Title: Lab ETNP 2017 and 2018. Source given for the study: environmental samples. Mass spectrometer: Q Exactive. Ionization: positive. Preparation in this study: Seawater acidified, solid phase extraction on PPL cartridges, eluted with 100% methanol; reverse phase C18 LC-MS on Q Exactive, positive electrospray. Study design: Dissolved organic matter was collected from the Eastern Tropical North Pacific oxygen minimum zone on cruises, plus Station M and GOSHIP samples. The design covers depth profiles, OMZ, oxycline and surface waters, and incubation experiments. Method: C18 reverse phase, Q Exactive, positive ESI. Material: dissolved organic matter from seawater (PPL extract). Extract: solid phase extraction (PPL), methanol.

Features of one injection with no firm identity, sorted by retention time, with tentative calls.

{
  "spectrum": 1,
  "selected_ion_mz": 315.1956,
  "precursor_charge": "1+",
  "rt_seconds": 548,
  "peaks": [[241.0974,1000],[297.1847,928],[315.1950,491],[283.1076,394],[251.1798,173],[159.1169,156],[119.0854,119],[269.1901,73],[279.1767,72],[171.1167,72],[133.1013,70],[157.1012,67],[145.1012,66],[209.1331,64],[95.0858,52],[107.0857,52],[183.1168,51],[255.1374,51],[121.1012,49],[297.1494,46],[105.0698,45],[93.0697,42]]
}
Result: Losses from the precursor: H2O to 297.1847, CH2O2 + H2O to 251.1798. Ion formula C20H27O3+; adduct and structure open.

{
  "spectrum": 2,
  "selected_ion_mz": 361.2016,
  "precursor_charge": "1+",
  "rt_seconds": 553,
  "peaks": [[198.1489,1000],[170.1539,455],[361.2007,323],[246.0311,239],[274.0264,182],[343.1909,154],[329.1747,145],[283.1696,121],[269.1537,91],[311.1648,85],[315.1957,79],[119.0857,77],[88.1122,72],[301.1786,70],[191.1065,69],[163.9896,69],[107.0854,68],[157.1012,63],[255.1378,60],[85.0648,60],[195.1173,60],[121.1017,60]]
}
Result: Losses from the precursor: H2O to 343.1909, CH4O to 329.1747. Ion formula C21H29O5+; adduct and structure open. Some main peaks are unassigned, so the spectrum may be mixed.

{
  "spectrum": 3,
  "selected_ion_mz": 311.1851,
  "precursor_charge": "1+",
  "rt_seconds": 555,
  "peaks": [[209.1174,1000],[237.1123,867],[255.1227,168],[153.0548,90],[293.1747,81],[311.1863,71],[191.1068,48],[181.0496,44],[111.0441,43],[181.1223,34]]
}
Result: Losses from the precursor: C4H8 to 255.1227. Ion C17H27O5+, likely [M+H]+ of C17H26O5; structure open.

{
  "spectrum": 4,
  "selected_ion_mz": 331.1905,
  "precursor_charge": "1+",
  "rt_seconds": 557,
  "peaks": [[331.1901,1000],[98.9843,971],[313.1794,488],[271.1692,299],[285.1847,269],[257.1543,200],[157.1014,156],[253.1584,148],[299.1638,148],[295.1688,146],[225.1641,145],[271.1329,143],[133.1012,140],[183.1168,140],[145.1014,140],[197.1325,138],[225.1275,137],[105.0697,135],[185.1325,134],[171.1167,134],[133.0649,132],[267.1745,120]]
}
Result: Losses from the precursor: H2O to 313.1794, CH4O to 299.1638, CH2O2 to 285.1847, C2H4O2 to 271.1692. Ion formula C20H27O4+; adduct and structure open.

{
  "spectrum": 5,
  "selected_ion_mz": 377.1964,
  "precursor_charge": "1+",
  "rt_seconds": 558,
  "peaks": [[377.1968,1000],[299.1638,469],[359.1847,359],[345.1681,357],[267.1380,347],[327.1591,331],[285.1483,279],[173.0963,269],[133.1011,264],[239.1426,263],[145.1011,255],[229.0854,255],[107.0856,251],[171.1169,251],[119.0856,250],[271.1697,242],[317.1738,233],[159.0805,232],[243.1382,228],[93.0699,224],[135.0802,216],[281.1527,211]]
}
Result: Losses from the precursor: H2O to 359.1847. Ion C21H29O6+, likely [M+H]+ of C21H28O6; structure open.
Structure candidates for C21H28O6 [M+H]+, most likely first: picrasin B, COC1=C(C)C2CC(=O)OC3CC4C(C)CC(O)C(=O)C4(C)C(C1=O)C32C 0.16 | COC1=CCC2CC3OC(=O)CC4C(C)C5OCOC5C(C2(C)C1=O)C34C (in silico) 0.03 | other 0.81

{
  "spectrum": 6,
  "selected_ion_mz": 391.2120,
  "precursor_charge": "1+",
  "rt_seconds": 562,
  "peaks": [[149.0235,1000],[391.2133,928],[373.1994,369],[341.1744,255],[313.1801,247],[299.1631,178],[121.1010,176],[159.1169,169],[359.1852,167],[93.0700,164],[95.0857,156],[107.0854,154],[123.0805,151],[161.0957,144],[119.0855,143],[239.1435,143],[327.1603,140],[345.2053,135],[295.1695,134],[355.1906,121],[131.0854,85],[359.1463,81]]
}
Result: Losses from the precursor: CH4O to 359.1852, 2 H2O to 355.1906, CH2O2 to 345.2053. Fragment formulas: 341.1744 C21H25O4+, 313.1801 C20H25O3+, 299.1631 C19H23O3+, 149.0235 C8H5O3+. [M+H]+ of C22H30O6; best candidate, uncertain: Neoquassin, COC1=CC(C)C2CC3OC(O)CC4C(C)=C(OC)C(=O)C(C2(C)C1=O)C34C.
Structure candidates for C22H30O6 [M+H]+, most likely first: Neoquassin, COC1=CC(C)C2CC3OC(O)CC4C(C)=C(OC)C(=O)C(C2(C)C1=O)C34C 0.53 | other 0.47

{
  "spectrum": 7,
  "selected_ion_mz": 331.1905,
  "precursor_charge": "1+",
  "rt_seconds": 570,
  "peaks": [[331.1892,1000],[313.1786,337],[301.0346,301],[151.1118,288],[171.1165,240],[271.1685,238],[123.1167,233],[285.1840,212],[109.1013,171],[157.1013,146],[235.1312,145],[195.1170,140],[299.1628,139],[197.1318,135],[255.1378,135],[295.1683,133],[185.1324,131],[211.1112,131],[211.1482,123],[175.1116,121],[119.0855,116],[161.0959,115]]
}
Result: Losses from the precursor: 2 H2O to 295.1683, CH2O2 to 285.1840, C2H4O2 to 271.1685, C6H10O4 to 185.1324. Main product ions: 171.1165 C13H15+, 151.1118 C10H15O+. Ion formula C20H27O4+; adduct and structure open.

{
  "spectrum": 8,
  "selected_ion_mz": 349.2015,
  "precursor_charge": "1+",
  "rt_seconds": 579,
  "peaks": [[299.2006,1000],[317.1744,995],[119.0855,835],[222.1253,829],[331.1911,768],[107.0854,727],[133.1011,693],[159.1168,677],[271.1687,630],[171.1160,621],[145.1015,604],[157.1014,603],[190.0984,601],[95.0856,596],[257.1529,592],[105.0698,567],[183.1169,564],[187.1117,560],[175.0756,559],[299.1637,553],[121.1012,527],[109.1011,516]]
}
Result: Losses from the precursor: H2O to 331.1911, CH4O to 317.1744. Peaks explained: 331.1911 C20H27O4+, 317.1744 C19H25O4+, 159.1168 C12H15+, 133.1011 C10H13+, 119.0855 C9H11+, 107.0854 C8H11+. Ion formula C20H29O5+; adduct and structure open.

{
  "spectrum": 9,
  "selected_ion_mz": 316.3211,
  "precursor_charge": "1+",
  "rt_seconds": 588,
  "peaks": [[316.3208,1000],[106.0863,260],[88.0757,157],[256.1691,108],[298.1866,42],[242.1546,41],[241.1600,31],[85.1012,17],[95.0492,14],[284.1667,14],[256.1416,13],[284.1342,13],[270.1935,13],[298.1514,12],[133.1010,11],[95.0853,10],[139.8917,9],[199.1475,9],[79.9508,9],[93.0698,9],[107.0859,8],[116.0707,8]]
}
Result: Tentative composition C19H42NO2+. A better scan would help confirm this.

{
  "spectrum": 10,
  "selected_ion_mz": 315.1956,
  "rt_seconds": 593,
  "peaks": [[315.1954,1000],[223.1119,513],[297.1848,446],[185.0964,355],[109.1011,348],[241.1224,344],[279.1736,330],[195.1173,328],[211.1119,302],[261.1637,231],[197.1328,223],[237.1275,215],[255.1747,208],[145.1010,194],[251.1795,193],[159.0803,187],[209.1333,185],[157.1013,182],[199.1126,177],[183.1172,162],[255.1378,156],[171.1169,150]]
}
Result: Losses from the precursor: H2O to 297.1848, 2 H2O to 279.1736, 3 H2O to 261.1637, C2H4O2 to 255.1747. Ion formula C20H27O3+; adduct and structure open.

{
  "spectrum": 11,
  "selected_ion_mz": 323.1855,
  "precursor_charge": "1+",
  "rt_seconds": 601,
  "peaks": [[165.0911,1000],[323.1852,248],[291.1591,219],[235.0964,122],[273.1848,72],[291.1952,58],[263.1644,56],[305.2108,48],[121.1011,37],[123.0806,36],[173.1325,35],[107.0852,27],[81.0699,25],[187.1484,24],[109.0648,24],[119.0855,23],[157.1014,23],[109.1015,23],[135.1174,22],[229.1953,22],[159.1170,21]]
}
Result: Losses from the precursor: CH4O to 291.1591. Main product ions: 291.1591 C17H23O4+, 263.1644 C16H23O3+, 235.0964 C13H15O4+, 165.0911 C10H13O2+. Ion C18H27O5+, likely [M+H]+ of C18H26O5; structure open.

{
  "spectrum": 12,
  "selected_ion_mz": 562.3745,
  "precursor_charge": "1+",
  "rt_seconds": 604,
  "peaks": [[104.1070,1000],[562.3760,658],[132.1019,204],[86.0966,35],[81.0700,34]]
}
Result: Tentatively LDGCC 22:6, CCC=CCC=CCC=CCC=CCC=CCC=CCCC(=O)OCC(O)COC(OCC[N+](C)(C)C)C(=O)[O-] or a related isomer (C32H51NO7, [M+H]+).
Structure candidates for C32H51NO7 [M+H]+, most likely first: LDGCC 22:6, CCC=CCC=CCC=CCC=CCC=CCC=CCCC(=O)OCC(O)COC(OCC[N+](C)(C)C)C(=O)[O-] 0.67 | CCC=CCC=CCC=CCC=CCC=CCC=CCCC(=O)OC(CO)COC(OCC[N+](C)(C)C)C(=O)[O-] (in silico) 0.03 | other 0.30

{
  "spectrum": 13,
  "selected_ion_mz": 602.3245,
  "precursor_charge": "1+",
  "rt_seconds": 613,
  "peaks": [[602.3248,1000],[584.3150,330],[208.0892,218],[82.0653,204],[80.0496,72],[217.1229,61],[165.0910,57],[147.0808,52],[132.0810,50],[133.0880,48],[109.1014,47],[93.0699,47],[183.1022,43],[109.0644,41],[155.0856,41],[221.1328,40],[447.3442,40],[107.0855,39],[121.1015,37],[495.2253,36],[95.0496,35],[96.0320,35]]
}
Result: Losses from the precursor: H2O to 584.3150. Small ions: 155.0856 C12H11+, 132.0810 C9H10N+, 121.1015 C9H13+, 109.1014 C8H13+, 107.0855 C8H11+, 93.0699 C7H9+, 82.0653 C5H8N+, 80.0496 C5H6N+. Candidate ion formulas, none certain: C33H49NO7P+ (96% of fragment height); C40H44NO4+ (92% of fragment height). The first would be C33H48NO7P as [M+H]+.

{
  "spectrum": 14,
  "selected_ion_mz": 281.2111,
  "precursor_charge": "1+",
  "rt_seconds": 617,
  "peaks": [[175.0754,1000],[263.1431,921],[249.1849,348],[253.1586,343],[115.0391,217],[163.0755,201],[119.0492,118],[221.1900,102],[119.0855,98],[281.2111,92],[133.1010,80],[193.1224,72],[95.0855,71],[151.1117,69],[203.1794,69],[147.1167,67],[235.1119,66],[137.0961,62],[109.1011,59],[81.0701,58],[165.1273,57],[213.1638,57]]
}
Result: Losses from the precursor: CH4O to 249.1849, C2H4O2 to 221.1900. Fragment formulas: 249.1849 C16H25O2+, 115.0391 C5H7O3+. Tentative composition C17H29O3+. Some main peaks are unassigned, so the spectrum may be mixed.

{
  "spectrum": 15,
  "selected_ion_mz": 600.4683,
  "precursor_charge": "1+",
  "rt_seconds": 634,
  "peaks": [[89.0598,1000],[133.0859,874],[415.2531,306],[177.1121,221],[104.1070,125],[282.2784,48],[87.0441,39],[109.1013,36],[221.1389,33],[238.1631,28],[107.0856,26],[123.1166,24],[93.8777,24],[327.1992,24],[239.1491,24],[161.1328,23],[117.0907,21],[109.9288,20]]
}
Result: [M+NH4]+ of C30H62O10; probably Polidocanol, CCCCCCCCCCCCOCCOCCOCCOCCOCCOCCOCCOCCOCCO or a near isomer. Class: Organooxygen compounds.
Structure candidates for C30H62O10 [M+NH4]+, most likely first: Polidocanol, CCCCCCCCCCCCOCCOCCOCCOCCOCCOCCOCCOCCOCCO 0.85 | other 0.15

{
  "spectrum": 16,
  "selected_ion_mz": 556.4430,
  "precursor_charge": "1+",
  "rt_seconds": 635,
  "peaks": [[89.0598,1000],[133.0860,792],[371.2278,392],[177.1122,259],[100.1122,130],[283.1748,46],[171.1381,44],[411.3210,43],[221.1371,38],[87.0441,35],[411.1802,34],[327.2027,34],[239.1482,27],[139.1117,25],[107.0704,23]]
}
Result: [M+NH4]+ of C28H58O9; probably Octaethylene glycol monododecyl ether, CCCCCCCCCCCCOCCOCCOCCOCCOCCOCCOCCOCCO or a near isomer.
Structure candidates for C28H58O9 [M+NH4]+, most likely first: Octaethylene glycol monododecyl ether, CCCCCCCCCCCCOCCOCCOCCOCCOCCOCCOCCOCCO 0.74 | other 0.26

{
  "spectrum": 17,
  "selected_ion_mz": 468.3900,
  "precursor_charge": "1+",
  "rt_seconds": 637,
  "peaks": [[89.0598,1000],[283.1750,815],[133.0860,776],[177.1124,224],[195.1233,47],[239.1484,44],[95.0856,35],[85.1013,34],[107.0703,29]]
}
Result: Fragment formulas: 283.1750 C12H27O7+, 239.1484 C10H23O6+, 195.1233 C8H19O5+. Ion C24H54NO7+, likely [M+NH4]+ of C24H50O7; structure open.
Structure candidates for C24H50O7 [M+NH4]+, most likely first: Hexaethylene glycol monododecyl ether, CCCCCCCCCCCCOCCOCCOCCOCCOCCOCCO 0.38 | CCCCCCCCCCC(C)OCCOCCOCCOCCOCCOCCO (in silico) 0.05 | other 0.57

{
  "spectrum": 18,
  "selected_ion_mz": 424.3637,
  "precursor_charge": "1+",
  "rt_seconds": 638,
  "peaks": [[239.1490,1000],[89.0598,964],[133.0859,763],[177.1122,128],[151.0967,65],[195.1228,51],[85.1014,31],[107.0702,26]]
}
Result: Fragment formulas: 239.1490 C10H23O6+, 195.1228 C8H19O5+, 151.0967 C6H15O4+. [M+NH4]+ of C22H46O6; probably Laureth-5, CCCCCCCCCCCCOCCOCCOCCOCCOCCO or a near isomer.
Structure candidates for C22H46O6 [M+NH4]+, most likely first: Laureth-5, CCCCCCCCCCCCOCCOCCOCCOCCOCCO 0.49 | CCCCCCCCCCC(C)OCCOCCOCCOCCOCCO 0.17 | CCCCCCCCCC(CC)OCCOCCOCCOCCOCCO 0.09 | CCCCCCCC(CCCC)OCCOCCOCCOCCOCCO 0.04 | other 0.21

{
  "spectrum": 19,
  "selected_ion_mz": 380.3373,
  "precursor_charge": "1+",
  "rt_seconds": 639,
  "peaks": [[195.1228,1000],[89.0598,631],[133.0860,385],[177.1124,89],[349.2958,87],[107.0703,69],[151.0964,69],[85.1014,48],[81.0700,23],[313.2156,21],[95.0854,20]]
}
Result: Fragments: 349.2958 C19H41O5+, 195.1228 C8H19O5+. Tentatively 3,6,9,12-Tetraoxatetracosan-1-ol, CCCCCCCCCCCCOCCOCCOCCOCCO or a related isomer (C20H42O5, [M+NH4]+). Class: Organooxygen compounds.
Structure candidates for C20H42O5 [M+NH4]+, most likely first: 3,6,9,12-Tetraoxatetracosan-1-ol, CCCCCCCCCCCCOCCOCCOCCOCCO 0.68 | 2-[2-[2-(2-dodecan-2-yloxyethoxy)ethoxy]ethoxy]ethanol, CCCCCCCCCCC(C)OCCOCCOCCOCCO 0.09 | 2-[2-[2-(2-dodecan-3-yloxyethoxy)ethoxy]ethoxy]ethanol, CCCCCCCCCC(CC)OCCOCCOCCOCCO 0.06 | other 0.17

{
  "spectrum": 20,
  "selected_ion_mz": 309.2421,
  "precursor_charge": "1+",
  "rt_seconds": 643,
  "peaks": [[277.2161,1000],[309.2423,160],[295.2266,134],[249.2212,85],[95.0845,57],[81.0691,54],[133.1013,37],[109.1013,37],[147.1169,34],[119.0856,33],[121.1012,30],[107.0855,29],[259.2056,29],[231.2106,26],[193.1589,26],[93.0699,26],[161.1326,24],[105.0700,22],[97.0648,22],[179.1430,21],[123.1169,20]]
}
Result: Losses from the precursor: CH4O to 277.2161. Fragments: 295.2266 C18H31O3+, 277.2161 C18H29O2+, 249.2212 C17H29O+. Tentatively the lipid FA 18:3;O methyl ester (C19H32O3, [M+H]+).

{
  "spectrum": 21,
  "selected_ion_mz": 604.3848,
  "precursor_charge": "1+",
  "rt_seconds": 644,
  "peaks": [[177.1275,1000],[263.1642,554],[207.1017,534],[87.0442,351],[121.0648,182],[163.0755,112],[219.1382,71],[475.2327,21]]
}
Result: Fragments: 263.1642 C16H23O3+, 207.1017 C12H15O3+, 177.1275 C12H17O+, 87.0442 C4H7O2+. [M+NH4]+ of C34H50O8, probably Cc1cc(CCC(=O)OCCOCCOCCOC(=O)CCc2cc(C)c(O)c(C(C)(C)C)c2)cc(C(C)(C)C)c1O.
Structure candidates for C34H50O8 [M+NH4]+, most likely first: Cc1cc(CCC(=O)OCCOCCOCCOC(=O)CCc2cc(C)c(O)c(C(C)(C)C)c2)cc(C(C)(C)C)c1O 0.85 | other 0.15

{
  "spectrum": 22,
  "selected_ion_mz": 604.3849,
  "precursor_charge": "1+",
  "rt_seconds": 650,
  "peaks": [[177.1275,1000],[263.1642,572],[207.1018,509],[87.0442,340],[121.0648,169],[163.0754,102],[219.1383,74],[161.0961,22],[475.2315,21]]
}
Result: Fragments: 263.1642 C16H23O3+, 207.1018 C12H15O3+, 177.1275 C12H17O+. [M+NH4]+ of C34H50O8, probably Cc1cc(CCC(=O)OCCOCCOCCOC(=O)CCc2cc(C)c(O)c(C(C)(C)C)c2)cc(C(C)(C)C)c1O.
Structure candidates for C34H50O8 [M+NH4]+, most likely first: Cc1cc(CCC(=O)OCCOCCOCCOC(=O)CCc2cc(C)c(O)c(C(C)(C)C)c2)cc(C(C)(C)C)c1O 0.85 | other 0.15
